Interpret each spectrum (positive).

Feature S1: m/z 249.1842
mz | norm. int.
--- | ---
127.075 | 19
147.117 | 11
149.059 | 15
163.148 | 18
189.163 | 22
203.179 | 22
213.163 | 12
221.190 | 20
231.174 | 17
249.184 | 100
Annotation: Likely formula C16H24O2 ([M+H]+, ion C16H25O2+). Retention time: 502 s.
Fragment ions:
  127.075 C7H11O2+ (loss of C9H14)
  147.117 C11H15+ (loss of C5H10O2)
  149.059 C9H9O2+ (loss of C7H16)
  163.148 C12H19+ (loss of C4H6O2)
  189.163 C14H21+ (loss of C2H4O2)
  203.179 C15H23+ (loss of CH2O2)
  213.163 C16H21+ (loss of 2 H2O)
  221.190 C15H25O+ (loss of CO)
  231.174 C16H23O+ (loss of H2O)
  249.184 precursor

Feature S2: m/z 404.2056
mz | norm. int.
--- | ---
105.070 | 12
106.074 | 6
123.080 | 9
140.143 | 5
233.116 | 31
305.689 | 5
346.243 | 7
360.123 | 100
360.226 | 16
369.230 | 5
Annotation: The ion is C22H30NO6+. A better scan would help confirm this. Retention time: 431 s.

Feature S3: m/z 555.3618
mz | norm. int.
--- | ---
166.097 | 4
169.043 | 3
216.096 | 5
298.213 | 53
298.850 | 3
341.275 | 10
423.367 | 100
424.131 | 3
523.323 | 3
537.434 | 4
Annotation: Likely formula C29H50N2O8 ([M+H]+, ion C29H51N2O8+). A better scan would help confirm this. Retention time: 414 s.

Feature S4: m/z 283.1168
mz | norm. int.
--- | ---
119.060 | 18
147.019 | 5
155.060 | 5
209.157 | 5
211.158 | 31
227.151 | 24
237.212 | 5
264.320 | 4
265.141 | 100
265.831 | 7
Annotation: Best ion formula, uncertain: C14H19O6+. A better scan would help confirm this. Some main peaks are unassigned, so the spectrum may be mixed. Retention time: 420 s.

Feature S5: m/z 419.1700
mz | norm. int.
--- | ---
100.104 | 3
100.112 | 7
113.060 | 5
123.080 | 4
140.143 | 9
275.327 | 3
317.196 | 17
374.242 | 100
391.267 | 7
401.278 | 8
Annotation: Fragments with one fitting formula: 140.143 C9H18N+, 100.112 C6H14N+. Retention time: 355 s.

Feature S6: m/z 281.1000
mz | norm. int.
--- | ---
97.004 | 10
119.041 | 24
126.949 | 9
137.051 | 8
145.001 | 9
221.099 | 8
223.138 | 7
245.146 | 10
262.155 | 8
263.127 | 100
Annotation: The ion is C14H17O6+. A better scan would help confirm this. Some main peaks are unassigned, so the spectrum may be mixed. Retention time: 407 s.

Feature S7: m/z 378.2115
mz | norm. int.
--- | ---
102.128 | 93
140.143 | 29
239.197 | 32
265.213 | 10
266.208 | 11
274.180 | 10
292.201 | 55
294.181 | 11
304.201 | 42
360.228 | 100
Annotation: Best ion formula, uncertain: C17H32NO8+. This spectrum alone may not be enough to confirm it. Retention time: 383 s.

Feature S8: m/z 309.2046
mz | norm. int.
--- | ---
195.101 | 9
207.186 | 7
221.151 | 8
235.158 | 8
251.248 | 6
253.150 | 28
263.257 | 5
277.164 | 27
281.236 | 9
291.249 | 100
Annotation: Best ion formula, uncertain: C18H29O4+. A better scan would help confirm this. Some main peaks are unassigned, so the spectrum may be mixed. Retention time: 516 s.

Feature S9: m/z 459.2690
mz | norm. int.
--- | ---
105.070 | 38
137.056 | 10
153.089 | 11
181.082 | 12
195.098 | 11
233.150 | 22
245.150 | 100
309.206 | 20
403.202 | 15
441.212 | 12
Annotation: Fragments with one fitting formula: 105.070 C8H9+. Ranked ion formulas (unconfirmed): C22H39N2O8+ 0.09. Retention time: 432 s.

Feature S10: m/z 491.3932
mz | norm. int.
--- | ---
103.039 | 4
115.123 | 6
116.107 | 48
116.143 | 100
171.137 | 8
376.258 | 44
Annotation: Fragments with one fitting formula: 116.143 C7H18N+, 115.123 C6H15N2+. Ranked ion formulas (unconfirmed): C28H51N4O3+ 0.47. Retention time: 490 s.

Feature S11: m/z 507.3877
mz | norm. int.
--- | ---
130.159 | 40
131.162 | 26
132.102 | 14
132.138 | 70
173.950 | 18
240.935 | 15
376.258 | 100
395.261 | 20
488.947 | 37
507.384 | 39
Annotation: Fragments with one fitting formula: 132.138 C7H18NO+, 130.159 C8H20N+. Retention time: 467 s.

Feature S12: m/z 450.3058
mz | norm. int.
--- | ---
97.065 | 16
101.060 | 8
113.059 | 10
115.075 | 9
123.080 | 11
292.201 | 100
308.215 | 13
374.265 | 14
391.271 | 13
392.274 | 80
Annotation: No confident match or formula. Retention time: 353 s.

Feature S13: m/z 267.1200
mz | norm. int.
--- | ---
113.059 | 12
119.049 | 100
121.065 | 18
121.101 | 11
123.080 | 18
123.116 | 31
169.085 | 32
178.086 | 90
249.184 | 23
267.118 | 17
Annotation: Best ion formula, uncertain: C14H19O5+. Retention time: 394 s.
Fragment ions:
  113.059 C6H9O2+ (loss of C8H10O3)
  119.049 C8H7O+ (loss of C6H12O4)
  121.065 C8H9O+ (loss of C6H10O4)
  121.101 C9H13+ (loss of C5H6O5)
  123.080 C8H11O+ (loss of C6H8O4)
  123.116 C9H15+ (loss of C5H4O5)
  169.085 C9H13O3+ (loss of C5H6O2)

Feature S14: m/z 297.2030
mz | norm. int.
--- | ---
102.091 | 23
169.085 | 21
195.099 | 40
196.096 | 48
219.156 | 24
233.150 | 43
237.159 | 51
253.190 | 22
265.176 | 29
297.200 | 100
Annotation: Mass differences fit C6H6 to 219.156. Retention time: 344 s.

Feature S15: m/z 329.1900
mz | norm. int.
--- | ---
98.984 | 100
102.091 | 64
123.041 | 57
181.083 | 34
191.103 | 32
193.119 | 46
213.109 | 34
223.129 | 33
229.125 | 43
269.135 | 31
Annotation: Unknown. Retention time: 348 s.

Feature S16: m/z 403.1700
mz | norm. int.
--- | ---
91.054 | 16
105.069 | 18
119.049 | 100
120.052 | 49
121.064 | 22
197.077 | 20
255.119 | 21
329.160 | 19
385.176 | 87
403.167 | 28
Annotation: Fragments with one fitting formula: 105.069 C8H9+, 91.054 C7H7+. Retention time: 376 s.

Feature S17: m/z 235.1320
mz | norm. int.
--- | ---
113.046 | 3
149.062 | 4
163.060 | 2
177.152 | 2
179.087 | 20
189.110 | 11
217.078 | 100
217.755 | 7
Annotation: The ion is C14H19O3+. A better scan would help confirm this. Some main peaks are unassigned, so the spectrum may be mixed. Retention time: 507 s.

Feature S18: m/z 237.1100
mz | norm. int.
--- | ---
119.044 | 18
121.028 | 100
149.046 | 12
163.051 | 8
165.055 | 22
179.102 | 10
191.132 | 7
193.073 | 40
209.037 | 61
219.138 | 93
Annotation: The ion is C13H17O4+. A better scan would help confirm this. Some main peaks are unassigned, so the spectrum may be mixed. Retention time: 470 s.

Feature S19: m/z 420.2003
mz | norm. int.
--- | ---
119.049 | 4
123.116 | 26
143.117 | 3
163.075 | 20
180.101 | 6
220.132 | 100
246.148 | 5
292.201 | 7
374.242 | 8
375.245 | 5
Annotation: Fragments with one fitting formula: 123.116 C9H15+. Ranked ion formulas (unconfirmed): C22H30NO7+ 0.36. Retention time: 419 s.

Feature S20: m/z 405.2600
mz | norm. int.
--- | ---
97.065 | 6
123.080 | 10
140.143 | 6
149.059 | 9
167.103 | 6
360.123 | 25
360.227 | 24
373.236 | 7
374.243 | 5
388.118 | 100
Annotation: Fragments with one fitting formula: 140.143 C9H18N+, 123.080 C8H11O+. Retention time: 372 s.

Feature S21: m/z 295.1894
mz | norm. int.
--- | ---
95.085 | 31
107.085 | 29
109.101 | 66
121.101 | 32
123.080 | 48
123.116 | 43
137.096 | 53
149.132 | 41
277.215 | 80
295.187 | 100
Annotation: The ion is C17H27O4+. Retention time: 405 s.
Fragment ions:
  95.085 C7H11+
  107.085 C8H11+ (loss of C9H16O4)
  109.101 C8H13+ (loss of C9H14O4)
  121.101 C9H13+ (loss of C8H14O4)
  123.080 C8H11O+ (loss of C9H16O3)
  123.116 C9H15+ (loss of C8H12O4)
  137.096 C9H13O+ (loss of C8H14O3)
  149.132 C11H17+ (loss of C6H10O4)
  295.187 precursor

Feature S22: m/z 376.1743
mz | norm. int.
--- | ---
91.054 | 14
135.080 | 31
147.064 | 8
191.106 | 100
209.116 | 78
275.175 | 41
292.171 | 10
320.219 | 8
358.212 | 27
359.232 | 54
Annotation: Likely formula C20H22O6 ([M+NH4]+, ion C20H26NO6+). A better scan would help confirm this. Retention time: 362 s.
Fragment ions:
  91.054 C7H7+
  135.080 C9H11O+
  147.064 C6H11O4+
  191.106 C12H15O2+ (loss of C8H11NO4)
  209.116 C12H17O3+ (loss of C8H9NO3)

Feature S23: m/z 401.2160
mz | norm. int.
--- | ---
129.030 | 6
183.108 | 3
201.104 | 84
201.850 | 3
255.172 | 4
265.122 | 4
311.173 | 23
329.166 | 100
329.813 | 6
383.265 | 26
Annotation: The ion is C20H33O8+. A better scan would help confirm this. Some main peaks are unassigned, so the spectrum may be mixed. Retention time: 436 s.

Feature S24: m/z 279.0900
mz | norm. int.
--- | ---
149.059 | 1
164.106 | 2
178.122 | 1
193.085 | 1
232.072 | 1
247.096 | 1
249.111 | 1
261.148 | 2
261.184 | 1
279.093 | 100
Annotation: Probably not a sample metabolite as such: calcium adduct ion, CaC10H22NO3Cl+. Retention time: 399 s.

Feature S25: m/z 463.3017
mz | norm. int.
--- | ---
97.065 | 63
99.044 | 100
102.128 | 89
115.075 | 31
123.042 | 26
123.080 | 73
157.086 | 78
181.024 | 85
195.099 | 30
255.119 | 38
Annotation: Fragments with one fitting formula: 102.128 C6H16N+. Retention time: 368 s.

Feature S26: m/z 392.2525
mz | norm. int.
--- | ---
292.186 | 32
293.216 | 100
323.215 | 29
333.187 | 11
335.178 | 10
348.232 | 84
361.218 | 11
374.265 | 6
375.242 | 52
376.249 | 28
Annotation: Best ion formula, uncertain: C21H34N3O4+. A better scan would help confirm this. Some main peaks are unassigned, so the spectrum may be mixed. Retention time: 390 s.

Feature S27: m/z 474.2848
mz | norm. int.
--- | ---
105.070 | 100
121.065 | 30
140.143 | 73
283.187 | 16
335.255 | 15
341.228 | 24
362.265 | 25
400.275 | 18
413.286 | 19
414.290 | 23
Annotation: Fragments with one fitting formula: 140.143 C9H18N+, 105.070 C8H9+. Retention time: 414 s.

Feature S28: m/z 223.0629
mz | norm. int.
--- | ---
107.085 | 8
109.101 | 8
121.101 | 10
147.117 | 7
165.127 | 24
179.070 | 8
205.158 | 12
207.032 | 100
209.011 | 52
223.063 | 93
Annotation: Fragments with one fitting formula: 107.085 C8H11+. Retention time: 420 s.

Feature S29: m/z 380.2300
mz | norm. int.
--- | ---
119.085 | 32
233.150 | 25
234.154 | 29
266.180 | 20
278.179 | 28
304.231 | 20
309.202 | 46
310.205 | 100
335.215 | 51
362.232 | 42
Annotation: Fragments with one fitting formula: 119.085 C9H11+. Retention time: 360 s.

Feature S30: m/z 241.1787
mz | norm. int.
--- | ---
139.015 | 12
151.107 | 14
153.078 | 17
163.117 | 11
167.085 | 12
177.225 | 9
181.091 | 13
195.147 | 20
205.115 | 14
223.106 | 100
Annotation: The ion is C14H25O3+. A better scan would help confirm this. Some main peaks are unassigned, so the spectrum may be mixed. Retention time: 515 s.

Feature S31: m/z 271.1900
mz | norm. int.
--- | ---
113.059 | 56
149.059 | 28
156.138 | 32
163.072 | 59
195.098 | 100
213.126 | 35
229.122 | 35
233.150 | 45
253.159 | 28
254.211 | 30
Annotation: Unassigned. Retention time: 359 s.

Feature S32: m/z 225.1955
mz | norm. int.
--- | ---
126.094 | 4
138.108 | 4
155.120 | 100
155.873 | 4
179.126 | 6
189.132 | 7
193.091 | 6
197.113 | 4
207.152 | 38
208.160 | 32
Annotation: The ion is C13H25N2O+. A better scan would help confirm this. Some main peaks are unassigned, so the spectrum may be mixed. Retention time: 383 s.

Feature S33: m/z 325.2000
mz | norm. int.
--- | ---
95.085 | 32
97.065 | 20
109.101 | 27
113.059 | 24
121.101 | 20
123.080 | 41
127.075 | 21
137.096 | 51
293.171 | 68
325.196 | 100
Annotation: Fragments with one fitting formula: 121.101 C9H13+, 109.101 C8H13+, 95.085 C7H11+. Retention time: 402 s.

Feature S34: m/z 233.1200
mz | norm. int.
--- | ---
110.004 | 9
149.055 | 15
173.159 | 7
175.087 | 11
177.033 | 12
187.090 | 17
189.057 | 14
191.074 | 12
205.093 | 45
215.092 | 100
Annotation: Mass differences fit C3H6 to 191.074. Retention time: 427 s.

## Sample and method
Organism or sample type: Homo sapiens
Mass spectrometer: LTQ Orbitrap Velos
Study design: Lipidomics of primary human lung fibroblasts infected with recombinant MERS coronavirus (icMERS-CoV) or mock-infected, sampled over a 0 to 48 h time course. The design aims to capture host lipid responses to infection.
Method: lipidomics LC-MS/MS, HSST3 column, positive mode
Time: 36 h
Treatment: mock infection (control)
Material: primary lung fibroblasts
Project: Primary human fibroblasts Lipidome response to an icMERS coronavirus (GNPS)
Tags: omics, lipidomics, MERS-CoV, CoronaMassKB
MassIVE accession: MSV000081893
